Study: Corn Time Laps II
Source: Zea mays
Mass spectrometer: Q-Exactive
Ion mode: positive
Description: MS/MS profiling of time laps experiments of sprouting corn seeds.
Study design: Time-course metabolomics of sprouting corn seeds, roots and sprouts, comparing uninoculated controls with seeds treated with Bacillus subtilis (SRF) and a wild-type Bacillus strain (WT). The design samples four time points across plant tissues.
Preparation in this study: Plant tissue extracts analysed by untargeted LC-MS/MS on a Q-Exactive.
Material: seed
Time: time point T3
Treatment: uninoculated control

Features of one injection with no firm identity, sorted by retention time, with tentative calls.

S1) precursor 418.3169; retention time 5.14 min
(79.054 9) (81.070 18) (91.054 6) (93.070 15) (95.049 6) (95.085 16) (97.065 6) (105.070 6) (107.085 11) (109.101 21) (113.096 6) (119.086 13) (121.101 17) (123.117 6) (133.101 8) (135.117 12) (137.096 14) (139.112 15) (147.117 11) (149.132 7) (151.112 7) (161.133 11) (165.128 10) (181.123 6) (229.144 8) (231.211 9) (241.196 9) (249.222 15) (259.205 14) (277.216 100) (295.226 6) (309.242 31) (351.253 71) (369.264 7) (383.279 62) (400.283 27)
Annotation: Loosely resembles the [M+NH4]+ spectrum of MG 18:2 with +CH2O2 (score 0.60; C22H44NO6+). Tentative formulas, best first: C22H44NO6+ (81% of fragment height). Precursor loses H2O + NH3 to 383.279. Low-mass fragments fit 165.128 C11H17O+, 161.133 C12H17+, 149.132 C11H17+, 147.117 C11H15+, 135.117 C10H15+, 133.101 C10H13+, 123.117 C9H15+, 121.101 C9H13+, 119.086 C9H11+, 109.101 C8H13+, 107.085 C8H11+, 105.070 C8H9+, 97.065 C6H9O+, 95.085 C7H11+, 93.070 C7H9+, 91.054 C7H7+, 81.070 C6H9+, 79.054 C6H7+.

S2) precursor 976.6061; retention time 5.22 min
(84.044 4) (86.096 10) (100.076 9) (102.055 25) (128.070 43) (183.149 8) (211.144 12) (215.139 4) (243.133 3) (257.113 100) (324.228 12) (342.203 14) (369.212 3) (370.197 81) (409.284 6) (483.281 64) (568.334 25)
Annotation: Low-mass fragments fit 102.055 C4H8NO2+, 86.096 C5H12N+.

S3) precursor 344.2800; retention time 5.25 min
(79.054 15)(C6H7+) (81.070 31)(C6H9+) (83.086 15)(C6H11+) (91.054 10)(C7H7+) (93.070 30)(C7H9+) (95.049 11)(C6H7O+) (95.085 24)(C7H11+) (97.065 7)(C6H9O+) (97.101 10)(C7H13+) (105.033 17)(C7H5O+) (105.070 11)(C8H9+) (106.037 9) (107.086 19)(C8H11+) (109.101 26)(C8H13+) (111.080 8)(C7H11O+) (119.086 13)(C9H11+) (121.101 23)(C9H13+) (123.117 8)(C9H15+) (125.096 8)(C8H13O+) (133.101 12)(C10H13+) (135.117 15)(C10H15+) (137.096 13)(C9H13O+) (139.112 14)(C9H15O+) (147.117 14)(C11H15+) (149.132 13)(C11H17+) (151.112 11)(C10H15O+) (155.106 8)(C9H15O2+) (161.132 11)(C12H17+) (163.075 17)(C10H11O2+) (164.079 17) (165.127 8)(C11H17O+) (173.118 19)(C9H17O3+) (259.205 8)(C18H27O+ (loss of CH11NO3)) (277.216 100)(C18H29O2+ (loss of CH9NO2)) (295.226 47)(C18H31O3+ (loss of CH7NO)) (309.242 18)(C19H33O3+ (loss of H2O + NH3))
Annotation: Likely formula C19H34O4 ([M+NH4]+, ion C19H38NO4+). Confidence 0.89.

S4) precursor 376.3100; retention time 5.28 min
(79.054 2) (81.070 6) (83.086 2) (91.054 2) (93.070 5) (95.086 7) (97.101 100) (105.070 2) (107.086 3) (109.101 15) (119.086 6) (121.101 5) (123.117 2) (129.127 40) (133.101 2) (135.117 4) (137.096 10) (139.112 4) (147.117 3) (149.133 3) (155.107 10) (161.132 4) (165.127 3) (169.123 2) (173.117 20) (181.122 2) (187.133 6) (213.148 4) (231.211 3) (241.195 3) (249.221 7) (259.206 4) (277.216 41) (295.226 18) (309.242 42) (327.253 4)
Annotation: Low-mass fragments fit 119.086 C9H11+, 109.101 C8H13+, 97.101 C7H13+, 95.086 C7H11+, 81.070 C6H9+.

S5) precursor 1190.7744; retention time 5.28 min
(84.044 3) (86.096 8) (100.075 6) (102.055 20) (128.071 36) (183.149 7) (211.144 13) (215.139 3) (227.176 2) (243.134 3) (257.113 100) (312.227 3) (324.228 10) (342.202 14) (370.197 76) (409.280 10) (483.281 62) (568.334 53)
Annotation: Low-mass fragments fit 102.055 C4H8NO2+, 86.096 C5H12N+.

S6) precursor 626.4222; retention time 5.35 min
(86.096 2) (91.927 2) (101.071 2) (136.076 11)(C8H10NO+) (183.149 40)(C10H19N2O+) (211.144 78)(C11H19N2O2+) (228.170 5)(C11H22N3O2+) (229.155 7)(C11H21N2O3+) (296.196 100)(C15H26N3O3+) (313.218 2) (381.250 31)(C19H33N4O4+) (407.230 2) (509.309 13)(C24H41N6O6+) (608.411 9)(C30H54N7O6+ (loss of H2O)) (609.398 2) (626.426 27)(C30H56N7O7+ precursor)
Annotation: Ion formula probably C30H56N7O7+. Confidence 0.56.
Possible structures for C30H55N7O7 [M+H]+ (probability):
- CC(C)CC(CO)NC(=O)C(CCC(N)=O)NC(=O)C(C)(C)NC(=O)C(C)(C)NC(=O)C(CC(C)C)NC(=O)C1CCCN1 (in silico) (10%)
- none of these (90%)

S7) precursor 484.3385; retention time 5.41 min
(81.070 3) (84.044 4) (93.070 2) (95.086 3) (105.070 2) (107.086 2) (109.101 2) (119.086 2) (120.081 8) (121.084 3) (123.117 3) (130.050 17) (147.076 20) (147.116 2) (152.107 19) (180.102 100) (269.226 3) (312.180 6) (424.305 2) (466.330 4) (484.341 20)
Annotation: Tentative formulas, best first: C25H46N3O6+ (97% of fragment height). If right, neutral C25H45N3O6, [M+H]+. Under C25H46N3O6+: assigned ions: 466.330 C25H44N3O5+, 312.180 C16H26NO5+, 180.102 C10H14NO2+, 152.107 C9H14NO+, 147.076 C5H11N2O3+, 130.050 C5H8NO3+, 120.081 C8H10N+, 84.044 C4H6NO+.

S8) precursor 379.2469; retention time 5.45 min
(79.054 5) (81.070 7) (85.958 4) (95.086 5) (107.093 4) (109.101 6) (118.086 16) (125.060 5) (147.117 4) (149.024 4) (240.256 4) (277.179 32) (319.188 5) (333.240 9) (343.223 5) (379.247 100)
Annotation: Low-mass fragments fit 147.117 C11H15+, 118.086 C5H12NO2+, 109.101 C8H13+, 95.086 C7H11+, 81.070 C6H9+, 79.054 C6H7+.

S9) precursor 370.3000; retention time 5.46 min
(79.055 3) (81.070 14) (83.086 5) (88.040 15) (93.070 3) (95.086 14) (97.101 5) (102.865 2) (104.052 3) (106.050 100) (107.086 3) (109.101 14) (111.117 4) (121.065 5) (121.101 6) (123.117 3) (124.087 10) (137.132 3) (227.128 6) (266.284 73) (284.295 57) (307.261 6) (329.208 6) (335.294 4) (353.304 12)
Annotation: Low-mass fragments fit 121.101 C9H13+, 109.101 C8H13+, 106.050 C3H8NO3+, 97.101 C7H13+, 95.086 C7H11+, 88.040 C3H6NO2+, 81.070 C6H9+.

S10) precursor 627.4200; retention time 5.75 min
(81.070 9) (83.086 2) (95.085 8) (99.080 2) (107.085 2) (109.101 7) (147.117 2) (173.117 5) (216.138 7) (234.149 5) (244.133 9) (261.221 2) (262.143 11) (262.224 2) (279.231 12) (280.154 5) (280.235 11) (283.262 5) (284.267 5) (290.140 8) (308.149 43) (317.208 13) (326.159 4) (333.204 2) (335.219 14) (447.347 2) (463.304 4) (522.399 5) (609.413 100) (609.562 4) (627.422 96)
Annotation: Tentative formulas, best first: C33H59N2O9+ (92% of fragment height). If right, neutral C33H58N2O9, [M+H]+. Under C33H59N2O9+: peaks explained: 609.413 C33H57N2O8+, 522.399 C27H56NO8+, 335.219 C15H31N2O6+, 326.159 C16H24NO6+, 317.208 C15H29N2O5+, 308.149 C16H22NO5+, 290.140 C16H20NO4+, 283.262 C18H35O2+, 280.154 C15H22NO4+, 279.231 C18H31O2+, 262.143 C15H20NO3+, 244.133 C15H18NO2+, 234.149 C14H20NO2+, 216.138 C14H18NO+, 173.117 C9H17O3+, 109.101 C8H13+, 95.085 C7H11+, 81.070 C6H9+.

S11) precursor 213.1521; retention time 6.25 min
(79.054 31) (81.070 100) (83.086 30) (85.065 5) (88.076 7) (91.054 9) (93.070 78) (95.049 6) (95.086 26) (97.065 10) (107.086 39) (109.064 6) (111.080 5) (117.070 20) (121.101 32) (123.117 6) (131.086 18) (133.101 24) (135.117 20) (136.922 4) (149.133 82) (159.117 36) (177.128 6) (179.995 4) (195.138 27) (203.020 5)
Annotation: Low-mass fragments fit 159.117 C12H15+.

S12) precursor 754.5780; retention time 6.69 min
(81.070 7)(C6H9+) (91.928 8) (94.064 5) (95.085 6)(C7H11+) (96.081 5)(C6H10N+) (109.101 5)(C8H13+) (147.116 5)(C11H15+) (259.242 10)(C19H31+) (276.268 100)(C19H34N+) (280.262 34)(C18H34NO+) (361.767 5) (510.313 5) (510.499 9) (538.497 33) (556.503 25) (574.522 7)(C37H68NO3+)
Annotation: Likely formula C43H79NO9 ([M+H]+, ion C43H80NO9+). Confidence 0.86.

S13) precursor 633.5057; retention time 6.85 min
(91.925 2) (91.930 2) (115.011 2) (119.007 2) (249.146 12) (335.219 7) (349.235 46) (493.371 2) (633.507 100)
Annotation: Tentative formulas, best first: C34H69N2O8+ (72% of fragment height).

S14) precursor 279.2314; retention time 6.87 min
(79.055 7)(C6H7+) (81.070 79)(C6H9+) (83.085 7)(C6H11+) (93.070 7)(C7H9+) (95.086 100)(C7H11+) (109.101 42)(C8H13+) (123.116 24)(C9H15+) (135.117 8)(C10H15+) (137.132 11)(C10H17+) (147.117 6)(C11H15+) (149.024 58) (159.117 5) (173.132 7) (219.057 29) (246.731 5) (279.231 53)(C18H31O2+ precursor)
Annotation: The ion is C18H31O2+. Confidence 1.00.

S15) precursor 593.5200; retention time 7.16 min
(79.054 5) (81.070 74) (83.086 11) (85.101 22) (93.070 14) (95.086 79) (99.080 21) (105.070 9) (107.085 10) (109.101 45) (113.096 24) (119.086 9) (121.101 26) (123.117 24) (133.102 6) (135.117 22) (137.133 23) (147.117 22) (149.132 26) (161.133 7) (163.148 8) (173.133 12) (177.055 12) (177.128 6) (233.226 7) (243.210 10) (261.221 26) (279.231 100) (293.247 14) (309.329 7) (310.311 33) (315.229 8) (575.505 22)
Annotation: Tentative formulas, best first: C31H69N4O6+ (96% of fragment height). Low-mass fragments fit 173.133 C13H17+, 163.148 C12H19+, 161.133 C12H17+, 149.132 C11H17+, 147.117 C11H15+, 137.133 C10H17+, 135.117 C10H15+, 133.102 C10H13+, 123.117 C9H15+, 121.101 C9H13+, 119.086 C9H11+, 109.101 C8H13+, 107.085 C8H11+, 105.070 C8H9+, 95.086 C7H11+, 93.070 C7H9+, 85.101 C6H13+, 83.086 C6H11+, 81.070 C6H9+, 79.054 C6H7+.
